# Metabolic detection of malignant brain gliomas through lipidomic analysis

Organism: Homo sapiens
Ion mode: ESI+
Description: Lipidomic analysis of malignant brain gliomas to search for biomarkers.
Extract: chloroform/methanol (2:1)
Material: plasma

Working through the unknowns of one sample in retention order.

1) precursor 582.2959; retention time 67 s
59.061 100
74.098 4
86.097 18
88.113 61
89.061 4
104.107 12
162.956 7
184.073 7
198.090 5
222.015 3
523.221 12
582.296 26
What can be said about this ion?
Best ion formula, uncertain: C28H50KNO7P+. This scan alone may not settle the call. (p = 0.81).
Peak assignments: 86.097 C5H12N+; 88.113 C5H14N+; 104.107 C5H14NO+; 162.956 C2H5KO4P+; 523.221 C25H41KO7P+ loss of C3H9N; 582.296 C28H50KNO7P+ precursor

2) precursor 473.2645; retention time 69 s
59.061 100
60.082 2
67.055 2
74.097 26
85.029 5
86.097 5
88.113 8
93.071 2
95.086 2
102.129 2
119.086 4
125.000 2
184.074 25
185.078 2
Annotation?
Ion formula C22H43NaO7P+; adduct and structure open. This ion alone may not settle the call. Some main peaks are unassigned, so the spectrum may be mixed.

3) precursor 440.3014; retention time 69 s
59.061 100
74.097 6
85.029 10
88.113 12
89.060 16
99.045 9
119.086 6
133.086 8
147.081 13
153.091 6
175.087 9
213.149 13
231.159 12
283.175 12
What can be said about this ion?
By mass alone: 119.086 C9H11+, 89.060 C4H9O2+, 88.113 C5H14N+, 85.029 C4H5O2+, 74.097 C4H12N+, 59.061 C2H7N2+.

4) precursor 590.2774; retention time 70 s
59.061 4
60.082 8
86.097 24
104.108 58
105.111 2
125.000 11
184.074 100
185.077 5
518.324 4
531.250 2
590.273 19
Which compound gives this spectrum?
By mass alone: 104.108 C5H14NO+, 86.097 C5H12N+, 60.082 C3H10N+.

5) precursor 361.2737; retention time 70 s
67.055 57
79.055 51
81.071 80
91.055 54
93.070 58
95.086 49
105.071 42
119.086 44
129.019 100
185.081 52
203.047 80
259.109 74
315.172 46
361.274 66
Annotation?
Ion formula C23H37O3+; adduct and structure open. (p = 0.99).
Peak assignments: 67.055 C5H7+; 79.055 C6H7+; 81.071 C6H9+; 91.055 C7H7+; 93.070 C7H9+; 95.086 C7H11+; 105.071 C8H9+; 119.086 C9H11+; 361.274 C23H37O3+ precursor

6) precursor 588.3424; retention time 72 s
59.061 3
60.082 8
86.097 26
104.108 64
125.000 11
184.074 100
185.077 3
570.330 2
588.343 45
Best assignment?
By mass alone: 104.108 C5H14NO+, 86.097 C5H12N+, 60.082 C3H10N+.

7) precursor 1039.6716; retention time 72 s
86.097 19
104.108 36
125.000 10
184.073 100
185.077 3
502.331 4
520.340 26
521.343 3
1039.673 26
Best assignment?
Best ion formula, uncertain: C52H101N2O14P2+. Class: Glycerophospholipids. (p = 0.84).
Peak assignments: 86.097 C5H12N+; 104.108 C5H14NO+; 125.000 C2H6O4P+; 1039.673 C52H101N2O14P2+ precursor

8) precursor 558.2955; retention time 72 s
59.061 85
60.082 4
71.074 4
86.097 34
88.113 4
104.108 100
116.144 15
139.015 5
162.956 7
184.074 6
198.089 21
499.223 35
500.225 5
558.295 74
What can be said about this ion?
Best ion formula, uncertain: C26H50KNO7P+. This ion alone may not settle the call. (p = 0.74).
Peak assignments: 86.097 C5H12N+; 104.108 C5H14NO+; 116.144 C7H18N+; 162.956 C2H5KO4P+; 499.223 C23H41KO7P+ loss of C3H9N; 558.295 C26H50KNO7P+ precursor
